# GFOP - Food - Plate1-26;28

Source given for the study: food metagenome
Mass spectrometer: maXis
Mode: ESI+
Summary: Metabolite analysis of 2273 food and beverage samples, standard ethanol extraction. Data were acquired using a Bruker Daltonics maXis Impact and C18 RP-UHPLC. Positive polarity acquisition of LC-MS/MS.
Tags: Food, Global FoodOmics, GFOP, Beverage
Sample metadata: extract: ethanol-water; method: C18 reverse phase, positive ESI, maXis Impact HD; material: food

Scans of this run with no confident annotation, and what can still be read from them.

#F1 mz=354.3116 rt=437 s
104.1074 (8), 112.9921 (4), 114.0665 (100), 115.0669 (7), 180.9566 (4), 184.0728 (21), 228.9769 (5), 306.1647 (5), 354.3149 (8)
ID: Formula candidates: C20H40N3O2+ (35% of fragment height).

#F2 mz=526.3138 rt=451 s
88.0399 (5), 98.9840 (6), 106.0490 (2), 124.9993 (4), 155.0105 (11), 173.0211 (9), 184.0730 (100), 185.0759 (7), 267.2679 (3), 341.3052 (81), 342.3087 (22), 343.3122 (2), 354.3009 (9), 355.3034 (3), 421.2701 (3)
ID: A weak lead: LPS 18:0, C24H48NO9P, [M+H]+. Confidence 0.58.
Annotated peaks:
- 341.3052 C21H41O3+
- 184.0730 C5H15NO4P+
- 173.0211 C3H10O6P+
- 155.0105 C3H8O5P+
- 98.9840 H4O4P+
- 88.0399 C3H6NO2+

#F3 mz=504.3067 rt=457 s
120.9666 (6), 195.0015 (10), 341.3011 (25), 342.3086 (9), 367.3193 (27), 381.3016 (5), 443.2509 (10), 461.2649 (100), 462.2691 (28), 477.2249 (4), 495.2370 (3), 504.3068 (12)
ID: Ion formula C23H48NNaO7P+; adduct and structure open. This scan alone may not settle the call.

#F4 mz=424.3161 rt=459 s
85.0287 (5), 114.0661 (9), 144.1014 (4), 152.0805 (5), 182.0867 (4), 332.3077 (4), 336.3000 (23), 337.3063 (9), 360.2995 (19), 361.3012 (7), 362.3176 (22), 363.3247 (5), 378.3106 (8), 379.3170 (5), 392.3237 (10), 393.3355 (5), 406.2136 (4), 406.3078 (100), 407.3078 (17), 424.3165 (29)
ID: Neutral losses: CH2O2 + H2O to 360.2995. Low-mass fragments fit 114.0661 C4H8N3O+, 85.0287 C4H5O2+.

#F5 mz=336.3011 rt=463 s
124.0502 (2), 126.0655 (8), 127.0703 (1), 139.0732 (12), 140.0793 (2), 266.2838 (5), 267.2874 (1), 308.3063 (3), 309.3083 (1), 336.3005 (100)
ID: C20H38N3O+; most likely C20H37N3O as [M+H]+. No structure assigned. Confidence 0.76.
Annotated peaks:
- 336.3005 C20H38N3O+ precursor
- 308.3063 C19H38N3+ (CO lost)
- 266.2838 C18H36N+ (C2H2N2O lost)
- 139.0732 C6H9N3O+•
- 126.0655 C5H8N3O+
- 124.0502 C5H6N3O+

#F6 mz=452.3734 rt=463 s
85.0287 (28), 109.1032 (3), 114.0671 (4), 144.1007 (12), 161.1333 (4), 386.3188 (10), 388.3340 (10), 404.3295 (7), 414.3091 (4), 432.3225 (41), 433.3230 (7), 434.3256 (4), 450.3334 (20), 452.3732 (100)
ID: Tentative composition C27H50NO4+.

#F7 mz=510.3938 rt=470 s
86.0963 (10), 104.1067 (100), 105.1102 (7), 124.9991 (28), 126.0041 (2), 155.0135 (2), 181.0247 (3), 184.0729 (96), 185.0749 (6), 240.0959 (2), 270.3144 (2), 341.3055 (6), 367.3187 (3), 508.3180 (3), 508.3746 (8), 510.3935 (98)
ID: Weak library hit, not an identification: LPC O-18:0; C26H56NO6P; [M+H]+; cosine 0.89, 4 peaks. Formula candidates: C26H57NO6P+ (78% of fragment height). Low-mass fragments fit 104.1067 C5H14NO+, 86.0963 C5H12N+. Possible markers: 104.1067 (choline).

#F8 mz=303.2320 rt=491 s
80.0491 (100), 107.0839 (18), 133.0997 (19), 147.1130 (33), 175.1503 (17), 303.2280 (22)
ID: Tentative composition C20H31O2+. Some main peaks are unassigned, so the spectrum may be mixed.

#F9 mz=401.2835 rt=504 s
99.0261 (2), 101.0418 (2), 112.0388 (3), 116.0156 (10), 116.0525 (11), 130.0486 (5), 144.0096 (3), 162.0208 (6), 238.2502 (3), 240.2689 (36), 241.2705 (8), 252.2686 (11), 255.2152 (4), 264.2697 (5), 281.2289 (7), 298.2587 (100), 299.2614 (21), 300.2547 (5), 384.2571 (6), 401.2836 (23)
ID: C21H41N2O3S+; most likely C21H40N2O3S as [M+H]+. No structure assigned.

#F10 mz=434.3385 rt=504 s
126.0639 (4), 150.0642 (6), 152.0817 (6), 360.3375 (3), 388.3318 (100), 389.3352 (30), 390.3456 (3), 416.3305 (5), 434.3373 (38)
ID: C25H44N3O3+; most likely C25H43N3O3 as [M+H]+. No structure assigned. Confidence 0.88.
Annotated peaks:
- 434.3373 C25H44N3O3+ precursor
- 388.3318 C24H42N3O+ (CH2O2 lost)
- 152.0817 C7H10N3O+

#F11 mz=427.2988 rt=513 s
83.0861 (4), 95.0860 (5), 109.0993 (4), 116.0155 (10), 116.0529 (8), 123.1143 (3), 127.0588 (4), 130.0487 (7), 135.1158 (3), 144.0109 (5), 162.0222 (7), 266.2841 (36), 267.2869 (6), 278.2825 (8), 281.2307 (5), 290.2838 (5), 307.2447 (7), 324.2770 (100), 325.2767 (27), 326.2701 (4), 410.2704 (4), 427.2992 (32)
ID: C23H43N2O3S+; most likely C23H42N2O3S as [M+H]+. No structure assigned. Class: Carboxylic acids and derivatives. Confidence 0.88.
Ranked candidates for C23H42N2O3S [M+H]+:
- 0.11 CCCCCCCCC=CCCCCCCCC1NC(C(=O)NCC(=O)O)CS1 (in silico)
- 0.05 CCCCCC=CCC=CCCCCCCCCNC(CS)C(=O)NCC(=O)O (in silico)
- 0.84 other
Annotated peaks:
- 427.2992 C23H43N2O3S+ precursor
- 410.2704 C23H40NO3S+ (NH3 lost)
- 325.2767 C23H35N+•
- 307.2447 C20H35S+
- 290.2838 C20H36N+
- 278.2825 C19H36N+
- 266.2841 C18H36N+
- 162.0222 C5H8NO3S+
- 144.0109 C5H6NO2S+
- 130.0487 C5H8NO3+
- 116.0529 C5H10NS+
- 116.0155 C4H6NOS+
- 95.0860 C7H11+

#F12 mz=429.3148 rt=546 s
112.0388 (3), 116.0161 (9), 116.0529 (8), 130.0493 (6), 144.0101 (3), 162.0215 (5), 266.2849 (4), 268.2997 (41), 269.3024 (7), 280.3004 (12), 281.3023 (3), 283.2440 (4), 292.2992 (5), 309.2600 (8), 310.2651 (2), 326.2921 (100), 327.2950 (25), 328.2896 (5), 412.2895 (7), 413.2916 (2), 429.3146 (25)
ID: C23H45N2O3S+; most likely C23H44N2O3S as [M+H]+. No structure assigned. Class: Carboxylic acids and derivatives. Confidence 0.76.
Ranked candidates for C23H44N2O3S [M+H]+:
- 0.10 CCCCCCCCCCCCCCCCCC1NC(C(=O)NCC(=O)O)CS1 (in silico)
- 0.07 CCCCCCCCC=CCCCCCCCCNC(CS)C(=O)NCC(=O)O (in silico)
- 0.83 other
Annotated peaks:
- 429.3146 C23H45N2O3S+ precursor
- 309.2600 C20H37S+
- 292.2992 C20H38N+
- 283.2440 C18H35S+
- 268.2997 C18H38N+
- 162.0215 C5H8NO3S+
- 130.0493 C5H8NO3+
- 116.0529 C5H10NS+
- 116.0161 C4H6NOS+

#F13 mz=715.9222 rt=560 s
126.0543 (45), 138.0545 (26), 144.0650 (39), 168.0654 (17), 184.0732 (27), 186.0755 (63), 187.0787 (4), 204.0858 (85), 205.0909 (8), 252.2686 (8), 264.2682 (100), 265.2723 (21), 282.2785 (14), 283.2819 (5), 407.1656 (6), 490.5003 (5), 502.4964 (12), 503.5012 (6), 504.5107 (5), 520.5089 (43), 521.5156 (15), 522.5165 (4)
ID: Low-mass fragments fit 168.0654 C8H10NO3+, 144.0650 C6H10NO3+, 138.0545 C7H8NO2+, 126.0543 C6H8NO2+.

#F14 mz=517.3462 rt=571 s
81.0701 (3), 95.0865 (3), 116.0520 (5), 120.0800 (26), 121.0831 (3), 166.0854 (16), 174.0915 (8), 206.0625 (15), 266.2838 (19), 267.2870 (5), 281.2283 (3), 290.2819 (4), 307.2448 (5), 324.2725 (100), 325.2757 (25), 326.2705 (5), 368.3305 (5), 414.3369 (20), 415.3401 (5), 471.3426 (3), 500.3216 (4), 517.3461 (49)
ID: Ion formula C30H49N2O3S+; adduct and structure open. This scan alone may not settle the call.

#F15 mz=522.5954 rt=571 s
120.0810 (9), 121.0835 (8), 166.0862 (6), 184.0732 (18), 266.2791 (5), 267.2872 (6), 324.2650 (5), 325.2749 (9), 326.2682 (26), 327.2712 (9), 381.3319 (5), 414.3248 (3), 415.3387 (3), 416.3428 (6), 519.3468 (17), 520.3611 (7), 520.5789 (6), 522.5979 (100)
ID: Low-mass fragments fit 166.0862 C9H12NO2+, 120.0810 C8H10N+. Possible markers: 120.0810 (phenylalanine immonium).

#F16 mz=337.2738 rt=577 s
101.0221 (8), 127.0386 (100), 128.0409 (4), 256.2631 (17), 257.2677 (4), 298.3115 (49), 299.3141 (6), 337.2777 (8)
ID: Tentative composition C21H37O3+. Possibly formed in the source. Confidence 0.87.
Annotated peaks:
- 127.0386 C6H7O3+
- 101.0221 C4H5O3+

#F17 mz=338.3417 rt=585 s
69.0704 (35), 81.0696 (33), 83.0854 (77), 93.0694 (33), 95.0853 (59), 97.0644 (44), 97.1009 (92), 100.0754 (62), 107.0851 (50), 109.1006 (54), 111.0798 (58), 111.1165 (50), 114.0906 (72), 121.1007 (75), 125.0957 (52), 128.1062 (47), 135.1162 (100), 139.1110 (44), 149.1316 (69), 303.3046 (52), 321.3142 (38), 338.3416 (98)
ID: C22H44NO+; most likely C22H43NO as [M+H]+. No structure assigned. Class: Fatty Acyls. Confidence 0.97.
Annotated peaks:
- 338.3416 C22H44NO+ precursor
- 321.3142 C22H41O+ (NH3 lost)
- 303.3046 C22H39+ (H2O + NH3 lost)
- 149.1316 C11H17+
- 139.1110 C9H15O+
- 135.1162 C10H15+
- 128.1062 C7H14NO+
- 125.0957 C8H13O+
- 121.1007 C9H13+
- 114.0906 C6H12NO+
- 111.1165 C8H15+
- 111.0798 C7H11O+
- 109.1006 C8H13+
- 107.0851 C8H11+
- 100.0754 C5H10NO+
- 97.1009 C7H13+
- 97.0644 C6H9O+
- 95.0853 C7H11+
- 93.0694 C7H9+
- 83.0854 C6H11+
- 81.0696 C6H9+
- 69.0704 C5H9+

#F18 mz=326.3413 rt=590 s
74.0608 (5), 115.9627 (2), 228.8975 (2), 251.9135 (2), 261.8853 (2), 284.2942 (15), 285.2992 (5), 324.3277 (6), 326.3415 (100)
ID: Ion formula C21H44NO+; adduct and structure open. This scan alone may not settle the call.

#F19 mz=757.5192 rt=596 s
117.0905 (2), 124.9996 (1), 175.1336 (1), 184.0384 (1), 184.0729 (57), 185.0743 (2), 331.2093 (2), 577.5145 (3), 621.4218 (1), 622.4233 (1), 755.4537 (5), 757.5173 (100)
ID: Tentative composition C41H75NO9P+. The selected precursor is its M+1 isotope peak. Confidence 0.59.

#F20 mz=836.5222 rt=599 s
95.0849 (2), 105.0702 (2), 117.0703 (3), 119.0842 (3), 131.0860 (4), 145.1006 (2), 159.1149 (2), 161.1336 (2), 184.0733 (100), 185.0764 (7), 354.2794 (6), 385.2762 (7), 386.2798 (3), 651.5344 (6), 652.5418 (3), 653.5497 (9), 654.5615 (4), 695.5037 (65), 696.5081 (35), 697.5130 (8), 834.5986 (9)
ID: Tentative composition C49H75NO8P+. Class: Glycerophospholipids. Confidence 0.59.
Annotated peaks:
- 696.5081 C43H71NO4P+
- 695.5037 C47H67O4+
- 651.5344 C43H71O4+
- 354.2794 C24H36NO+
- 184.0733 C5H15NO4P+
- 131.0860 C10H11+

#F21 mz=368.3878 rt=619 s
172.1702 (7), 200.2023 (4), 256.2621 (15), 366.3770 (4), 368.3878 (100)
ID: C24H50NO+; most likely C24H49NO as [M+H]+. No structure assigned. Class: Fatty Acyls. This scan alone may not settle the call. Confidence 0.84.
Ranked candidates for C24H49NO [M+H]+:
- 0.46 N-octylhexadecanamide, CCCCCCCCCCCCCCCC(=O)NCCCCCCCC
- 0.09 N-hexadecyloctanamide, CCCCCCCCCCCCCCCCNC(=O)CCCCCCC
- 0.07 14-methyl-N-octylpentadecanamide, CCCCCCCCNC(=O)CCCCCCCCCCCCC(C)C
- 0.03 N-dodecyldodecanamide, CCCCCCCCCCCCNC(=O)CCCCCCCCCCC
- 0.35 other
Annotated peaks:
- 368.3878 C24H50NO+ precursor
- 256.2621 C16H34NO+

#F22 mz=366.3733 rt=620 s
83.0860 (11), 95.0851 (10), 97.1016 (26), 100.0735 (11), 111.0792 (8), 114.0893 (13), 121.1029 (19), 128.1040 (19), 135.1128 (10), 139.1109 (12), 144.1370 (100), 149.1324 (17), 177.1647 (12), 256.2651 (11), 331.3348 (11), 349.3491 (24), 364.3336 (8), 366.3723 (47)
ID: C24H48NO+; most likely C24H47NO as [M+H]+. No structure assigned. This scan alone may not settle the call. Confidence 0.76.
Annotated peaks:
- 366.3723 C24H48NO+ precursor
- 331.3348 C24H43+ (H2O + NH3 lost)
- 149.1324 C11H17+
- 144.1370 C8H18NO+
- 139.1109 C9H15O+
- 111.0792 C7H11O+
- 97.1016 C7H13+
- 95.0851 C7H11+
- 83.0860 C6H11+
